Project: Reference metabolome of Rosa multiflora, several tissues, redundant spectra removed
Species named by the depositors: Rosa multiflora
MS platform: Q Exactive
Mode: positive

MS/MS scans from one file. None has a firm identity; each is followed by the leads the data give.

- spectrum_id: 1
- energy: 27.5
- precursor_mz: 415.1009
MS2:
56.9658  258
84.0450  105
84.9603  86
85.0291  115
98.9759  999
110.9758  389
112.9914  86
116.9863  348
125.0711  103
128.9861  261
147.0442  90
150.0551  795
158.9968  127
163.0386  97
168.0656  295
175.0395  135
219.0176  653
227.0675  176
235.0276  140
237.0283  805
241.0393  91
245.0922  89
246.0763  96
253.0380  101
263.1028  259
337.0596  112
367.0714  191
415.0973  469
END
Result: Reads as calcium adduct ion (CaC12H25NO12+).

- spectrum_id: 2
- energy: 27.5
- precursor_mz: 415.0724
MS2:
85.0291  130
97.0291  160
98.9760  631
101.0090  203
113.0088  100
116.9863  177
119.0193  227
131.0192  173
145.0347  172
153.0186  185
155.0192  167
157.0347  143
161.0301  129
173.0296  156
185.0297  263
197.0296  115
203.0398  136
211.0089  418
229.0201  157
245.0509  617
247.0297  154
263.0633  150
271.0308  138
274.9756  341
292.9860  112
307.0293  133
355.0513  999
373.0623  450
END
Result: Precursor loses C2H2O to 373.0623, C2H4O2 to 355.0513. Small ions: 97.0291 C5H5O2+, 85.0291 C4H5O2+. No confident formula. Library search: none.

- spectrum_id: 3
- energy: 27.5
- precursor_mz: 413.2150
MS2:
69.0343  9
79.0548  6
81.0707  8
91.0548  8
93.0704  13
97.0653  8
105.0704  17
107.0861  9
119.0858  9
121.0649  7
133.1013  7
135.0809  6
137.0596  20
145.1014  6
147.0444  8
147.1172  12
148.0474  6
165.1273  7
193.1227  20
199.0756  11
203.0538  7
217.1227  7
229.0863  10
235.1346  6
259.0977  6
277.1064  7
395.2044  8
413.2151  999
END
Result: Precursor loses H2O to 395.2044. Small ions: 165.1273 C11H17O+, 147.1172 C11H15+, 145.1014 C11H13+, 135.0809 C9H11O+, 133.1013 C10H13+, 121.0649 C8H9O+, 119.0858 C9H11+, 107.0861 C8H11+, 105.0704 C8H9+, 97.0653 C6H9O+, 93.0704 C7H9+, 91.0548 C7H7+, 79.0548 C6H7+. Possible markers: 91.0548 (benzyl or tropylium). Ranked ion formulas (unconfirmed): C25H33O3S+ (score 0.22, explains 82%). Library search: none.

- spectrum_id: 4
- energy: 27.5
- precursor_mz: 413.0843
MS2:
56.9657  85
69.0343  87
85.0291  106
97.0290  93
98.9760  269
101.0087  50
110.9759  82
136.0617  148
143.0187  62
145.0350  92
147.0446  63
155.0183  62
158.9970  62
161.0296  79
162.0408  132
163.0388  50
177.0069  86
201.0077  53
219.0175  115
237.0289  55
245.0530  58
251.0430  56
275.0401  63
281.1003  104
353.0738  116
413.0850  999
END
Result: Small ions: 136.0617 C5H6N5+, 97.0290 C5H5O2+, 85.0291 C4H5O2+. Possible markers: 136.0617 (protonated adenine). No confident formula. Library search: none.

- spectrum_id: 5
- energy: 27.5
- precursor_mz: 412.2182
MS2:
57.0344  268 C3H5O+
61.0294  56 C2H5O2+
69.0344  767 C4H5O+
69.0671  34
71.0500  39
73.0294  42 C3H5O2+
81.0342  72 C5H5O+
83.0861  45 C6H11+
85.0292  918 C4H5O2+
86.0967  54
87.0448  558 C4H7O2+
91.0397  40 C3H7O3+
97.0291  651 C5H5O2+
99.0444  41 C5H7O2+
104.1075  80
111.0808  46 C7H11O+
115.0395  841 C5H7O3+
127.0390  169 C6H7O3+
133.0499  999 C5H9O4+
145.0499  305 C6H9O4+
150.0764  106 C5H12NO4+
163.0606  104 C6H11O5+
167.1073  47 C10H15O2+
184.0740  109 C9H12O4+•
227.1298  38
263.1492  36
295.0997  36
407.2087  35
END
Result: Tentatively CC(C)=CCCOC1OC(COC2OCC(O)(CO)C2O)C(O)C(O)C1O or a related isomer (C17H30O10, [M+NH4]+). Class: Fatty Acyls.

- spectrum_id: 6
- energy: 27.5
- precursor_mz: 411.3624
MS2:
57.0707  60 C4H9+
67.0551  85 C5H7+
69.0707  114 C5H9+
70.8903  35
71.0863  67 C5H11+
79.0549  58 C6H7+
81.0706  186 C6H9+
83.0498  40 C5H7O+
83.0860  36 C6H11+
85.1019  48 C6H13+
93.0705  85 C7H9+
95.0861  168 C7H11+
97.0653  66 C6H9O+
97.1016  38 C7H13+
105.0705  45 C8H9+
107.0859  97 C8H11+
109.1015  66 C8H13+
119.0859  41 C9H11+
121.1016  59 C9H13+
135.1170  66 C10H15+
149.0963  39 C10H13O+
149.1328  40 C11H17+
161.0956  85 C11H13O+
163.1120  40 C11H15O+
163.1484  56 C12H19+
175.1122  57 C12H15O+
275.2739  60 C20H35+ (loss of C9H12O)
411.3624  999 C29H47O+ (precursor)
END
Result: Likely formula C29H46O ([M+H]+, ion C29H47O+). Class: Steroids and steroid derivatives.
Possible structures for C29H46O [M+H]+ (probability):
Stigmasta-4,6-dien-3-one, CCC(CCC(C)C1CCC2C3C=CC4=CC(=O)CCC4(C)C3CCC12C)C(C)C 48%
Stigmasta-3,5-dien-7-one, CCC(CCC(C)C1CCC2C3C(=O)C=C4C=CCCC4(C)C3CCC12C)C(C)C 4%
CCC(CCC(C)C1CCC2C3CC(=O)C4=CC=CCC4(C)C3CCC12C)C(C)C 4%
something else 44%

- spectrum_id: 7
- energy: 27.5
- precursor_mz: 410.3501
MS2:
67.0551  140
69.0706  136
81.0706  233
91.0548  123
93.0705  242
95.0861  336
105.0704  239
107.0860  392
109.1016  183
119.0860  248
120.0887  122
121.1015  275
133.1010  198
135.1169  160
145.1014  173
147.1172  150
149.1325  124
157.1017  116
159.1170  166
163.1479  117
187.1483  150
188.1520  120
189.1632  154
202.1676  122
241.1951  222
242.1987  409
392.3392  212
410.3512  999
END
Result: Precursor loses H2O to 392.3392. Small ions: 163.1479 C12H19+, 159.1170 C12H15+, 157.1017 C12H13+, 149.1325 C11H17+, 147.1172 C11H15+, 145.1014 C11H13+, 135.1169 C10H15+, 133.1010 C10H13+, 121.1015 C9H13+, 119.0860 C9H11+, 109.1016 C8H13+, 107.0860 C8H11+, 105.0704 C8H9+, 95.0861 C7H11+, 93.0705 C7H9+, 91.0548 C7H7+. Possible markers: 91.0548 (benzyl or tropylium). No confident formula. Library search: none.

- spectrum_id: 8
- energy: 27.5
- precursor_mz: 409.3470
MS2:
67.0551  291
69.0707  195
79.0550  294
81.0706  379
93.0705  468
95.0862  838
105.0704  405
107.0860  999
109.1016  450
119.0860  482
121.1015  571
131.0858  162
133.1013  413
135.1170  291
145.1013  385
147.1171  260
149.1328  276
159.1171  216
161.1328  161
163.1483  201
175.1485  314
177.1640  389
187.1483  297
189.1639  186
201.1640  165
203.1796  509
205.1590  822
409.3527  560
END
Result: Ranked ion formulas (unconfirmed): C29H45O+ (score 0.83, explains 87%). Under C29H45O+: fragments: 205.1590 C14H21O+, 203.1796 C15H23+, 201.1640 C15H21+, 189.1639 C14H21+, 187.1483 C14H19+, 177.1640 C13H21+, 175.1485 C13H19+, 163.1483 C12H19+, 161.1328 C12H17+, 159.1171 C12H15+, 149.1328 C11H17+, 147.1171 C11H15+, 145.1013 C11H13+, 135.1170 C10H15+, 133.1013 C10H13+, 131.0858 C10H11+, 121.1015 C9H13+, 119.0860 C9H11+, 109.1016 C8H13+, 107.0860 C8H11+, 105.0704 C8H9+, 95.0862 C7H11+, 93.0705 C7H9+, 81.0706 C6H9+, 79.0550 C6H7+, 69.0707 C5H9+, 67.0551 C5H7+. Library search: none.

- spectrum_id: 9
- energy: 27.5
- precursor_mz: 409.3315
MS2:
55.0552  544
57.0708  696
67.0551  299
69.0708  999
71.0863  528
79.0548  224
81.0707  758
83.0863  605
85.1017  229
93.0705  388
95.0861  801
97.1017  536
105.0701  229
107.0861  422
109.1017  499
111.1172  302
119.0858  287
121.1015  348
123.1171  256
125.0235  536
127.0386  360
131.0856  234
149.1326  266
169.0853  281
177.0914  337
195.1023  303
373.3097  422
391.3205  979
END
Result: Precursor loses H2O to 391.3205, 2 H2O to 373.3097. Small ions: 149.1326 C11H17+, 131.0856 C10H11+, 125.0235 C6H5O3+, 123.1171 C9H15+, 121.1015 C9H13+, 119.0858 C9H11+, 111.1172 C8H15+, 109.1017 C8H13+, 107.0861 C8H11+, 105.0701 C8H9+, 97.1017 C7H13+, 95.0861 C7H11+, 93.0705 C7H9+, 85.1017 C6H13+, 79.0548 C6H7+. No confident formula. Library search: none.

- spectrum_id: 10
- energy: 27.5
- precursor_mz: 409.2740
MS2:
55.0552  177 C4H7+
67.0551  225 C5H7+
79.0550  210 C6H7+
81.0706  374 C6H9+
91.0548  439 C7H7+
93.0705  469 C7H9+
95.0497  349 C6H7O+
95.0862  475 C7H11+
105.0704  999 C8H9+
107.0860  410 C8H11+
109.1016  220 C8H13+
119.0859  748 C9H11+
121.1015  260 C9H13+
131.0857  251 C10H11+
133.1014  288 C10H13+
135.1170  149 C10H15+
143.0857  145 C11H11+
145.1013  396 C11H13+
147.1170  468 C11H15+
157.1014  150 C12H13+
159.1170  267 C12H15+
165.0913  229 C10H13O2+
175.1120  260 C12H15O+
187.1485  134 C14H19+
203.1436  139 C14H19O+
221.1537  553 C14H21O2+ (loss of C13H16O)
234.1611  161 C15H22O2+•
409.2733  312 C27H37O3+ (precursor)
END
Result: Likely formula C27H36O3 ([M+H]+, ion C27H37O3+).
Possible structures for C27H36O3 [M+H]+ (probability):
Apo-10'-violaxanthal, CC(C=CC=O)=CC=CC=C(C)C=CC=C(C)C=CC12OC1(C)CC(O)CC2(C)C 22%
CC(C=CC=O)=CC=CC=C(C)C=CC=C(C)C1C=C2C(C)(C)CC(O)CC2(C)O1 (in silico) 5%
CC(=O)CCCC(C)(C)C(=O)C=CC(C)=CC=CC(C)=CC=CC=C(C)C=CC=O 3%
something else 70%

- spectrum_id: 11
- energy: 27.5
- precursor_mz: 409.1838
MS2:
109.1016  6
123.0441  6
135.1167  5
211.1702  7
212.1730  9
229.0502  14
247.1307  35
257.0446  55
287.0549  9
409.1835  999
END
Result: Precursor loses C6H10O5 to 247.1307. Small ions: 135.1167 C10H15+, 123.0441 C7H7O2+, 109.1016 C8H13+. No confident formula. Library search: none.

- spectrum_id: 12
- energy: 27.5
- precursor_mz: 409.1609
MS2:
162.0222  27
211.0867  39 C13H11N2O+ (loss of C6H14O7)
217.0978  25 C12H13N2O2+ (loss of C7H12O6)
225.1023  48 C14H13N2O+ (loss of C5H12O7)
239.0822  56
239.1192  35 C15H15N2O+ (loss of C4H10O7)
240.0898  24
241.0980  45 C14H13N2O2+ (loss of C5H12O6)
243.1130  63 C14H15N2O2+ (loss of C5H10O6)
253.0978  70
259.1082  32 C14H15N2O3+ (loss of C5H10O5)
262.1114  26 C17H14N2O+•
267.1131  51 C16H15N2O2+ (loss of C3H10O6)
268.0843  62
271.1079  252 C15H15N2O3+ (loss of C4H10O5)
285.1234  34 C16H17N2O3+ (loss of C3H8O5)
295.1079  39 C17H15N2O3+ (loss of C2H10O5)
313.1180  55 C17H17N2O4+ (loss of C2H8O4)
317.1140  28 C16H17N2O5+ (loss of C3H8O3)
323.1026  78 C18H15N2O4+ (loss of CH10O4)
335.1230  29
341.1133  137 C18H17N2O5+ (loss of CH8O3)
345.1441  26 C18H21N2O5+ (loss of CH2O2 + H2O)
355.1288  41 C19H19N2O5+ (loss of 3 H2O)
359.1243  28 C18H19N2O6+ (loss of CH6O2)
373.1400  123 C19H21N2O6+ (loss of 2 H2O)
391.1503  217 C19H23N2O7+ (loss of H2O)
409.1608  999 C19H25N2O8+ (precursor)
END
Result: Tentative composition C19H25N2O8+.

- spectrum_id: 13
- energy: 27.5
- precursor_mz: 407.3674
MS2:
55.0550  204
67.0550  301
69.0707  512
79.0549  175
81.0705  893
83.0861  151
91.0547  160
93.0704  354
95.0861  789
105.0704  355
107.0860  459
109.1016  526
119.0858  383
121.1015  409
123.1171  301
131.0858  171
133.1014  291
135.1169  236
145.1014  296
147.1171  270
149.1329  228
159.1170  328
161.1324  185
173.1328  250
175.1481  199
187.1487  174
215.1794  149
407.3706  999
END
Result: Ranked ion formulas (unconfirmed): C30H47+ (score 0.80, explains 86%). Under C30H47+: peaks explained: 215.1794 C16H23+, 187.1487 C14H19+, 175.1481 C13H19+, 173.1328 C13H17+, 161.1324 C12H17+, 159.1170 C12H15+, 149.1329 C11H17+, 147.1171 C11H15+, 145.1014 C11H13+, 135.1169 C10H15+, 133.1014 C10H13+, 131.0858 C10H11+, 123.1171 C9H15+, 121.1015 C9H13+, 119.0858 C9H11+, 109.1016 C8H13+, 107.0860 C8H11+, 105.0704 C8H9+, 95.0861 C7H11+, 93.0704 C7H9+, 91.0547 C7H7+, 83.0861 C6H11+, 81.0705 C6H9+, 79.0549 C6H7+, 69.0707 C5H9+, 67.0550 C5H7+, 55.0550 C4H7+. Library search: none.

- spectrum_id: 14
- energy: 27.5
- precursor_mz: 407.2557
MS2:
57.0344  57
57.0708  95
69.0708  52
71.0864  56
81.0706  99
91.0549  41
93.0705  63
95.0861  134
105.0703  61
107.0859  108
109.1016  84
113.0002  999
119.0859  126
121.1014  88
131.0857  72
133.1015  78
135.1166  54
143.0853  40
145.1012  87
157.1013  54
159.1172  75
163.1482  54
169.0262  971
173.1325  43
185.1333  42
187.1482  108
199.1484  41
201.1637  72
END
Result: Ranked ion formulas (unconfirmed): C20H40O6P+ (score 0.60, explains 89%); C25H36NaO3+ (score 0.09, explains 89%). The first would be C20H39O6P as [M+H]+. Under C20H40O6P+: fragment formulas: 201.1637 C15H21+, 199.1484 C15H19+, 187.1482 C14H19+, 185.1333 C14H17+, 173.1325 C13H17+, 169.0262 C4H10O5P+, 163.1482 C12H19+, 159.1172 C12H15+, 157.1013 C12H13+, 145.1012 C11H13+, 143.0853 C11H11+, 135.1166 C10H15+, 133.1015 C10H13+, 131.0857 C10H11+, 121.1014 C9H13+, 119.0859 C9H11+, 113.0002 CH6O4P+, 109.1016 C8H13+, 107.0859 C8H11+, 105.0703 C8H9+, 95.0861 C7H11+, 93.0705 C7H9+, 91.0549 C7H7+, 81.0706 C6H9+, 71.0864 C5H11+, 69.0708 C5H9+, 57.0708 C4H9+, 57.0344 C3H5O+. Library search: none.

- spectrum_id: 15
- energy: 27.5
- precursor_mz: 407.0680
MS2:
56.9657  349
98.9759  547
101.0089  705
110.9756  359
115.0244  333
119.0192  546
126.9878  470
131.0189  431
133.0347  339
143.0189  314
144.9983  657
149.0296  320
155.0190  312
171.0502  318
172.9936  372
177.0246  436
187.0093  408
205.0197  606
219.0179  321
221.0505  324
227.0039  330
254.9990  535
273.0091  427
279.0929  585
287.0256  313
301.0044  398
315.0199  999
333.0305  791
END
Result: Precursor loses C6H12O6 to 227.0039. No confident formula. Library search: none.

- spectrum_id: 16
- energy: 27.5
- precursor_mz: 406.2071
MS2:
58.9958  139
67.0549  177 C5H7+
71.0498  130 C4H7O+
76.0222  171
79.0549  172 C6H7+
81.0706  262 C6H9+
84.0451  267
85.0290  211 C4H5O2+
85.0654  726 C5H9O+
91.0549  122 C7H7+
93.0704  140 C7H9+
105.0703  131 C8H9+
107.0857  126 C8H11+
116.0169  311
119.0859  153 C9H11+
121.1017  168 C9H13+
131.0856  454 C10H11+
145.1012  207 C11H13+
149.0961  458 C10H13O+
156.0842  202
162.0221  188
163.1119  140 C11H15O+
167.1069  205 C10H15O2+
179.0486  150 C13H7O+
191.1066  587 C12H15O2+
209.1174  788 C12H17O3+ (loss of C6H15NO6)
227.1281  941 C12H19O4+ (loss of C6H13NO5)
259.1114  999
END
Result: Ion formula C18H32NO9+; adduct and structure open.

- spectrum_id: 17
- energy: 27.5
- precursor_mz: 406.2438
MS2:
53.0394  63 C4H5+
55.0552  153 C4H7+
67.0551  34
69.0343  148 C4H5O+
78.0346  201
81.0342  366 C5H5O+
81.0705  42 C6H9+
83.0499  131 C5H7O+
83.0864  111 C6H11+
85.0289  83 C4H5O2+
95.0858  37
97.0291  105 C5H5O2+
99.0445  57 C5H7O2+
106.0292  619
107.0857  60 C8H11+
109.0287  198 C6H5O2+
109.1016  60 C8H13+
111.0806  44 C7H11O+
123.1170  36
124.0396  999
127.0388  68 C6H7O3+
133.1012  49 C10H13+
151.1118  173 C10H15O+
167.1433  203 C11H19O+
191.1426  38
209.1537  639 C13H21O2+ (loss of C6H15NO6)
250.0710  348
268.0823  280
END
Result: Tentative composition C19H36NO8+.

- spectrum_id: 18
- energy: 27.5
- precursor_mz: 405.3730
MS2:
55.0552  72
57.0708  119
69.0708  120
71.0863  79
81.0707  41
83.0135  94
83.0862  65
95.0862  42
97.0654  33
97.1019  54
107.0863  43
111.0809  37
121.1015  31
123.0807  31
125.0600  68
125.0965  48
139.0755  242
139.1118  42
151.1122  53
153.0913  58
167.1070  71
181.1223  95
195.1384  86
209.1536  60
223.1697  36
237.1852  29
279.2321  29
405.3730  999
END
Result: Small ions: 151.1122 C10H15O+, 139.1118 C9H15O+, 125.0965 C8H13O+, 125.0600 C7H9O2+, 123.0807 C8H11O+, 121.1015 C9H13+, 111.0809 C7H11O+, 97.1019 C7H13+, 97.0654 C6H9O+, 95.0862 C7H11+, 83.0862 C6H11+. No confident formula. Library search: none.

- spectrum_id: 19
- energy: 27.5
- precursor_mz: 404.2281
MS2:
55.0186  181 C3H3O+
69.9791  173
85.0290  136 C4H5O2+
91.0546  142 C7H7+
103.0548  165 C8H7+
105.0703  999 C8H9+
107.0860  228 C8H11+
109.1016  162 C8H13+
119.0860  186 C9H11+
121.1015  149 C9H13+
123.1170  138 C9H15+
131.0491  137 C9H7O+
135.0808  225 C9H11O+
137.0599  588 C8H9O2+
137.0960  205 C9H13O+
138.0633  238
147.1169  149 C11H15+
149.0962  129 C10H13O+
151.0388  112 C8H7O3+
156.0931  153 C12H12+•
167.0704  165 C9H11O3+
171.1172  258 C13H15+
177.0546  268 C10H9O3+
181.0492  236 C9H9O4+
182.0536  154
189.1273  330 C13H17O+
207.1382  860 C13H19O2+ (loss of C6H15NO6)
252.0938  115
END
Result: Likely formula C19H30O8 ([M+NH4]+, ion C19H34NO8+).
Possible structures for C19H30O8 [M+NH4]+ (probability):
Sonchuionoside C, CC(=O)C=CC1=C(C)C(O)C(OC2OC(CO)C(O)C(O)C2O)CC1(C)C 15%
CC(=O)C=CC1=C(C)C(OC2OC(CO)C(O)C(O)C2O)C(O)CC1(C)C 8%
Apocynoside I, CC(O)C=CC1C(COC2OC(CO)C(O)C(O)C2O)=CC(=O)CC1(C)C 5%
something else 72%
